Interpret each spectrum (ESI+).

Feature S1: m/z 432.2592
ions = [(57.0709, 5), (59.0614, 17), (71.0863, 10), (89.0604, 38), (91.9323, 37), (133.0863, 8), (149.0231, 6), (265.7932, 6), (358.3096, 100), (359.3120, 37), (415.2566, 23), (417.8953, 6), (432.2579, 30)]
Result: By mass alone: 89.0604 C4H9O2+, 71.0863 C5H11+, 59.0614 C2H7N2+, 57.0709 C4H9+. Often a marker: 89.0604 (polyethylene glycol unit); isomers are possible. Eluted at 433 s.

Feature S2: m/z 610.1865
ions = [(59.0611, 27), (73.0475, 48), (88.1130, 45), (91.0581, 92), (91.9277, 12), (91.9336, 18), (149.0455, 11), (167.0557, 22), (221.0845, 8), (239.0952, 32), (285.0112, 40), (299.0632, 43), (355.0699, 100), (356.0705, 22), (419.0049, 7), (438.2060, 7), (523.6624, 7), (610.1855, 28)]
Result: Likely siloxane background ion. Eluted at 434 s.

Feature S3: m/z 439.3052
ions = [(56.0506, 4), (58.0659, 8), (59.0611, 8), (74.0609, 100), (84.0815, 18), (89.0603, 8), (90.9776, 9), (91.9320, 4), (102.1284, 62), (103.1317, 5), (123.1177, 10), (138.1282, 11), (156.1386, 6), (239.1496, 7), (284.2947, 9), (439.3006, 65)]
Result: By mass alone: 138.1282 C9H16N+, 123.1177 C9H15+, 102.1284 C6H16N+, 89.0603 C4H9O2+, 84.0815 C5H10N+, 74.0609 C3H8NO+, 59.0611 C2H7N2+, 58.0659 C3H8N+. Often a marker: 84.0815 (lysine or pipecolate immonium); isomers are possible. Eluted at 434 s.

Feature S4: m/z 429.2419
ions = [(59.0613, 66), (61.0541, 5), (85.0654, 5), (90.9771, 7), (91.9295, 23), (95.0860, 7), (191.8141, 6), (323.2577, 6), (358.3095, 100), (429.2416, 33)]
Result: Ion formula probably C24H38KO4+. This scan alone may not settle the call. Some main peaks are unassigned, so the spectrum may be mixed. Eluted at 434 s.

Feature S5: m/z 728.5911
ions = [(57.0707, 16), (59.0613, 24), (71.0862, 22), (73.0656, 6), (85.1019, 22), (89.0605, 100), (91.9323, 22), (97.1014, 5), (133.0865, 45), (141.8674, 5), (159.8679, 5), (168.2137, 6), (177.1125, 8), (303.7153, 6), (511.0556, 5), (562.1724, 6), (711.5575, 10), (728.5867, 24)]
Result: Tentatively CCCCCCCCCCCCCCCCCCOCCOCCOCCOCCOCCOCCOCCOCCOCCOCCO or a related isomer (C38H78O11, [M+NH4]+). Likely class: Organooxygen compounds. Eluted at 435 s.
Assigned peaks: 57.0707 = C4H9+ | 71.0862 = C5H11+ | 73.0656 = C4H9O+ | 85.1019 = C6H13+ | 97.1014 = C7H13+ | 728.5867 = precursor
Chance of each structure for C38H78O11 [M+NH4]+: CCCCCCCCCCCCCCCCCCOCCOCCOCCOCCOCCOCCOCCOCCOCCOCCO: 55% | none of these: 45%

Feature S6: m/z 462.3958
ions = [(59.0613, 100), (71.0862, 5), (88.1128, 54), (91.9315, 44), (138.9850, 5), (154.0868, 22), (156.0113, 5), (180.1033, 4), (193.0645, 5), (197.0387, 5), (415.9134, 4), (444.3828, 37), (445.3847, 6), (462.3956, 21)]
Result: Ion formula probably C29H52NO3+. This scan alone may not settle the call. Some main peaks are unassigned, so the spectrum may be mixed. Eluted at 436 s.

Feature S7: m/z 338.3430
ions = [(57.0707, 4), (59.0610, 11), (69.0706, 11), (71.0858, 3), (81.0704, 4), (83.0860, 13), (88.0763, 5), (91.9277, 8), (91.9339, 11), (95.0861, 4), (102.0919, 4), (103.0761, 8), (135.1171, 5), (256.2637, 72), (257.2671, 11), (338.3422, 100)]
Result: Tentatively N-cyclohexylhexadecanamide, CCCCCCCCCCCCCCCC(=O)NC1CCCCC1 or a related isomer (C22H43NO, [M+H]+). Likely class: Fatty Acyls. Eluted at 438 s.
Assigned peaks: 57.0707 = C4H9+ | 69.0706 = C5H9+ | 71.0858 = C5H11+ | 81.0704 = C6H9+ | 83.0860 = C6H11+ | 88.0763 = C4H10NO+ | 95.0861 = C7H11+ | 102.0919 = C5H12NO+ | 135.1171 = C10H15+ | 256.2637 = C16H34NO+ loss of C6H10 | 338.3422 = precursor
Chance of each structure for C22H43NO [M+H]+: N-cyclohexylhexadecanamide, CCCCCCCCCCCCCCCC(=O)NC1CCCCC1: 70% | none of these: 30%

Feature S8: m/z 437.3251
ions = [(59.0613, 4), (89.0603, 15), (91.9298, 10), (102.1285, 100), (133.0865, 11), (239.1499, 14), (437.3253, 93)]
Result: By mass alone: 102.1285 C6H16N+, 89.0603 C4H9O2+. Eluted at 438 s.

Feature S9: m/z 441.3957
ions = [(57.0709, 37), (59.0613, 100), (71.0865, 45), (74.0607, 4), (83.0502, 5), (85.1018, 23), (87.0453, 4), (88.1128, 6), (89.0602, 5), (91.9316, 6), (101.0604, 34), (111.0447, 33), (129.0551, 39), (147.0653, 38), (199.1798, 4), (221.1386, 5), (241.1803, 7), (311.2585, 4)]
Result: Ion C27H53O4+, likely [M+H]+ of C27H52O4; structure open. Likely class: Fatty Acyls. Eluted at 438 s.
Assigned peaks: 57.0709 = C4H9+ | 71.0865 = C5H11+ | 83.0502 = C5H7O+ | 85.1018 = C6H13+ | 87.0453 = C4H7O2+ | 101.0604 = C5H9O2+ | 111.0447 = C6H7O2+ | 129.0551 = C6H9O3+ | 147.0653 = C6H11O4+ | 241.1803 = C14H25O3+ | 311.2585 = C19H35O3+ loss of C8H18O
Chance of each structure for C27H52O4 [M+H]+: CCCCCCCCCCCCCOC(=O)CCCCC(=O)OCCCCCCCC (in silico): 14% | none of these: 86%

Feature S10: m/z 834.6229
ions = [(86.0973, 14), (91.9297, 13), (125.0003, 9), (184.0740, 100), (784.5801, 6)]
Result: Ion C45H89NO10P+, likely [M+H]+ of C45H88NO10P; structure open. Likely class: Glycerophospholipids. Eluted at 439 s.
Assigned peaks: 86.0973 = C5H12N+ | 125.0003 = C2H6O4P+

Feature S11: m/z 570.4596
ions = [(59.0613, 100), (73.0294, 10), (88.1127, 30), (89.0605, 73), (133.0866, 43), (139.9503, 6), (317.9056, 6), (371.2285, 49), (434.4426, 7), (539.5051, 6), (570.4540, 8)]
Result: By mass alone: 89.0605 C4H9O2+, 88.1127 C5H14N+, 73.0294 C3H5O2+, 59.0613 C2H7N2+. Often a marker: 89.0605 (polyethylene glycol unit); isomers are possible. Eluted at 440 s.

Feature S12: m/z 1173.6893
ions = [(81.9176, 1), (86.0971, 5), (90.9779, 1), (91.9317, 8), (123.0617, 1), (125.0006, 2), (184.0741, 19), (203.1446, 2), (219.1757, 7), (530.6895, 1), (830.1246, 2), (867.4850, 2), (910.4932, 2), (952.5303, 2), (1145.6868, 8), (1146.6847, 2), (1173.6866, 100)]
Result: Precursor loses HCN to 1146.6847. By mass alone: 86.0971 C5H12N+. Eluted at 442 s.

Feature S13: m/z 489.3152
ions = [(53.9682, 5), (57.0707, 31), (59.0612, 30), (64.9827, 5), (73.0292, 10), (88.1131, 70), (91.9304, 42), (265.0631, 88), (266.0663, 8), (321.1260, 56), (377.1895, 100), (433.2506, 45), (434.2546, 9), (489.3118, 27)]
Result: Ion C29H46O4P+, likely [M+H]+ of C29H45O4P; structure open. Likely class: Organic phosphoric acids and derivatives. This scan alone may not settle the call. Eluted at 443 s.
Assigned peaks: 57.0707 = C4H9+ | 265.0631 = C13H14O4P+ | 321.1260 = C17H22O4P+ loss of C12H24 | 377.1895 = C21H30O4P+ loss of C8H16 | 433.2506 = C25H38O4P+ loss of C4H8 | 489.3118 = precursor
Chance of each structure for C29H45O4P [M+H]+: bis(2,4-ditert-butylphenyl) methyl phosphate, COP(=O)(Oc1ccc(C(C)(C)C)cc1C(C)(C)C)Oc1ccc(C(C)(C)C)cc1C(C)(C)C: 30% | Cc1cc(C(C)(C)C)c(OP(=O)(O)Oc2ccc(C(C)(C)C)cc2C(C)(C)C)c(C(C)(C)C)c1 (in silico): 7% | none of these: 63%

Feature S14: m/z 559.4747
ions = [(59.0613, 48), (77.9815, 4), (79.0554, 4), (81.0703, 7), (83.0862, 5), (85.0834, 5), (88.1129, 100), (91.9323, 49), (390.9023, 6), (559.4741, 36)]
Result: By mass alone: 88.1129 C5H14N+, 83.0862 C6H11+, 81.0703 C6H9+, 59.0613 C2H7N2+. Eluted at 444 s.

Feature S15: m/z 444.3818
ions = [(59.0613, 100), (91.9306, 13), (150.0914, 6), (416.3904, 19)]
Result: Precursor loses CO to 416.3904. By mass alone: 59.0613 C2H7N2+. Candidate ion formulas, none certain: C24H50N3O4+ 0.11. Eluted at 445 s.

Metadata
Sample origin: Homo sapiens
Instrument: Q-Exactive
Preparation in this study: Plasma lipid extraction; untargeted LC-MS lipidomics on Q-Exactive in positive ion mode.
Material: plasma
Method: positive mode LC-MS, Q-Exactive
Clinical group: early-stage lung cancer
Study: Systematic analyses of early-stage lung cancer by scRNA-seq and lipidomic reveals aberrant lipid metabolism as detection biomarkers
